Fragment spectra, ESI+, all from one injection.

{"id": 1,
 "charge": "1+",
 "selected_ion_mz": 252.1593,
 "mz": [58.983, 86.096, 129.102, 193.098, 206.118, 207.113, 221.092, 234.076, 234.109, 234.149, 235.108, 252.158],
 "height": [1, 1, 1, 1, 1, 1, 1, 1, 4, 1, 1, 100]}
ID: Tentative composition C14H22NO3+. The call may need more than this one scan. It comes off at 81 s.

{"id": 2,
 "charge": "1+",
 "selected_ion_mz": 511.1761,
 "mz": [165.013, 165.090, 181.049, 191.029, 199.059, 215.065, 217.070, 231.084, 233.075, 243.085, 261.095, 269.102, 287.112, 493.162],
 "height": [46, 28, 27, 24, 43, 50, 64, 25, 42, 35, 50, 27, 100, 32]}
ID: Not annotated. It comes off at 82 s.

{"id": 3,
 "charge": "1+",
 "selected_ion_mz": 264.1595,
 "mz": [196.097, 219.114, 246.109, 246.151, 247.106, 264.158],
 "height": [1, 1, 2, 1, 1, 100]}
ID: The ion is C15H22NO3+. A better scan would help confirm this. It comes off at 84 s.

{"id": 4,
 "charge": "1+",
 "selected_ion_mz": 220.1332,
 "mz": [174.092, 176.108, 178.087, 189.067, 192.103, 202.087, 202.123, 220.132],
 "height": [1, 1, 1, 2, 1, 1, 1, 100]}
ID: The ion is C13H18NO2+. A better scan would help confirm this. It comes off at 85 s.

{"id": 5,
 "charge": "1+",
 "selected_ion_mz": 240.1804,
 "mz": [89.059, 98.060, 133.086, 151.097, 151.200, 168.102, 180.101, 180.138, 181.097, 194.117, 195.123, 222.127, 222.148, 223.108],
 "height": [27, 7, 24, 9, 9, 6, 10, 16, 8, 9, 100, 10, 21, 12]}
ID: C10H26NO5+; most likely C10H22O5 as [M+NH4]+. No structure assigned. A better scan would help confirm this. It comes off at 85 s.
Peak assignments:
- m/z 195.123 C8H19O5+ (loss of C2H7N)
- m/z 151.097 C6H15O4+ (loss of C4H11NO)
- m/z 89.059 C4H9O2+
Possible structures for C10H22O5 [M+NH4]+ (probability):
- 3,6,9,12-Tetraoxatetradecan-1-ol, CCOCCOCCOCCOCCO (0.35)
- something else (0.65)

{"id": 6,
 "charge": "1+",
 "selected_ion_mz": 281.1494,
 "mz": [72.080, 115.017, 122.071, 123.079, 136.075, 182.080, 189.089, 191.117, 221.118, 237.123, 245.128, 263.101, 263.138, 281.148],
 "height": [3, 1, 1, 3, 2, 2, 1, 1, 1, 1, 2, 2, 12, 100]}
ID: Tentative composition C14H21N2O4+. It comes off at 86 s.
Peak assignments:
- m/z 281.148 precursor
- m/z 263.138 C14H19N2O3+ (loss of H2O)
- m/z 191.117 C11H15N2O+ (loss of C3H6O3)
- m/z 189.089 C12H13O2+ (loss of C2H8N2O2)
- m/z 182.080 C9H12NO3+ (loss of C5H9NO)
- m/z 136.075 C8H10NO+
- m/z 72.080 C4H10N+

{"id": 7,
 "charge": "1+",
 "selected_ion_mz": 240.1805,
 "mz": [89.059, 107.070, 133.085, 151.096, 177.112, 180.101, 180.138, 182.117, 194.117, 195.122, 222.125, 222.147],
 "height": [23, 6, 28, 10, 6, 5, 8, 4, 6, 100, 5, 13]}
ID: C10H26NO5+; most likely C10H22O5 as [M+NH4]+. No structure assigned. Class: Organooxygen compounds. A better scan would help confirm this. It comes off at 87 s.
Peak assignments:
- m/z 195.122 C8H19O5+ (loss of C2H7N)
- m/z 177.112 C8H17O4+ (loss of C2H9NO)
- m/z 151.096 C6H15O4+ (loss of C4H11NO)
- m/z 107.070 C4H11O3+
- m/z 89.059 C4H9O2+
Possible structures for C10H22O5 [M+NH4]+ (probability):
- 3,6,9,12-Tetraoxatetradecan-1-ol, CCOCCOCCOCCOCCO (0.35)
- something else (0.65)

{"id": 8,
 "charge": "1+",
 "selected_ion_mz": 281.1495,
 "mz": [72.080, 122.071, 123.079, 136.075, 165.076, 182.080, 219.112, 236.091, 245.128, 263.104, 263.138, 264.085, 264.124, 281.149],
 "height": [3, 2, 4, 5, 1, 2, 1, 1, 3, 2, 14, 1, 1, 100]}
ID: Tentative composition C14H21N2O4+. It comes off at 88 s.
Peak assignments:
- m/z 281.149 precursor
- m/z 263.138 C14H19N2O3+ (loss of H2O)
- m/z 245.128 C14H17N2O2+ (loss of 2 H2O)
- m/z 236.091 C12H14NO4+ (loss of C2H7N)
- m/z 219.112 C12H15N2O2+ (loss of C2H6O2)
- m/z 182.080 C9H12NO3+ (loss of C5H9NO)
- m/z 136.075 C8H10NO+
- m/z 72.080 C4H10N+

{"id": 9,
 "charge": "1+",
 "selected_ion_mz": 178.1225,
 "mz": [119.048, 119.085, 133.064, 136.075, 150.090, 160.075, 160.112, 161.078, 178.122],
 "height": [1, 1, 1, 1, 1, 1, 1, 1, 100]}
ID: The ion is C11H16NO+. It comes off at 90 s.
Peak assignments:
- m/z 178.122 precursor
- m/z 160.112 C11H14N+ (loss of H2O)
- m/z 150.090 C9H12NO+ (loss of C2H4)
- m/z 136.075 C8H10NO+ (loss of C3H6)
- m/z 133.064 C9H9O+ (loss of C2H7N)
- m/z 119.085 C9H11+ (loss of C2H5NO)
- m/z 119.048 C8H7O+ (loss of C3H9N)

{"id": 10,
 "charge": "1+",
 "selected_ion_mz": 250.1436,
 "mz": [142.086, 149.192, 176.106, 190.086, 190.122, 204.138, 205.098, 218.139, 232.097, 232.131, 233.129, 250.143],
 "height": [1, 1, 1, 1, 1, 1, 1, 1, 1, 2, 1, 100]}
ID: Tentative composition C14H20NO3+. It comes off at 93 s.

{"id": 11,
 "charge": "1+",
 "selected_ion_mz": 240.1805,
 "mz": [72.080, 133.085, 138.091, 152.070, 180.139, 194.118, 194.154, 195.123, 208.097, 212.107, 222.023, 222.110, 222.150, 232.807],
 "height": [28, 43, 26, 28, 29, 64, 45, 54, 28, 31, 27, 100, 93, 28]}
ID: The ion is C10H26NO5+. A better scan would help confirm this. It comes off at 100 s.

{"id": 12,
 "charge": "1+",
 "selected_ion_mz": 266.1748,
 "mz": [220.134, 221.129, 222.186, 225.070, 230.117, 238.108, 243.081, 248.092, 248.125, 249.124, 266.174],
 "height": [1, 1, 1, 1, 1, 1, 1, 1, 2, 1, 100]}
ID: Tentative composition C15H24NO3+. Another ion of the same compound would help confirm this. It comes off at 102 s.

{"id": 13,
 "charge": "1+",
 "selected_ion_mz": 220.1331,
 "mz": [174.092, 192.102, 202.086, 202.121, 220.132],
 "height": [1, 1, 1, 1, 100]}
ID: C13H18NO2+; most likely C13H17NO2 as [M+H]+. No structure assigned. It comes off at 106 s.
Peak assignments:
- m/z 220.132 precursor
- m/z 202.121 C13H16NO+ (loss of H2O)
- m/z 192.102 C11H14NO2+ (loss of C2H4)

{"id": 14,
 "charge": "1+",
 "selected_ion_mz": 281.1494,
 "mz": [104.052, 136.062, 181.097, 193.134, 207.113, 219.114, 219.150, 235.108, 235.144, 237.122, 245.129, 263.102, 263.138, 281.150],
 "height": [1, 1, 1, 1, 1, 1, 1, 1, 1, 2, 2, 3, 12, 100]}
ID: The ion is C14H21N2O4+. A better scan would help confirm this. It comes off at 111 s.
Peak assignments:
- m/z 281.150 precursor
- m/z 263.138 C14H19N2O3+ (loss of H2O)
- m/z 237.122 C12H17N2O3+ (loss of C2H4O)
- m/z 193.134 C11H17N2O+ (loss of C3H4O3)
- m/z 181.097 C9H13N2O2+

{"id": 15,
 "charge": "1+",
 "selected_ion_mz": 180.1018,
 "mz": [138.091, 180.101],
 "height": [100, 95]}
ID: C10H14NO2+; most likely C10H13NO2 as [M+H]+. No structure assigned. It comes off at 115 s.
Peak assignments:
- m/z 180.101 precursor
- m/z 138.091 C8H12NO+ (loss of C2H2O)

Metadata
Source given for the study: environmental samples
Instrument: LTQ Orbitrap Elite
Preparation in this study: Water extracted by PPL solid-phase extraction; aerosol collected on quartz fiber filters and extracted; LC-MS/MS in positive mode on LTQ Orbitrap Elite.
Sample metadata: material: seawater or river water; extract: PPL solid-phase extraction; method: LC-MS/MS positive mode, LTQ Orbitrap Elite; setting: surf zone; latitude and longitude as deposited: 32.87 N, 117.26 W
Study: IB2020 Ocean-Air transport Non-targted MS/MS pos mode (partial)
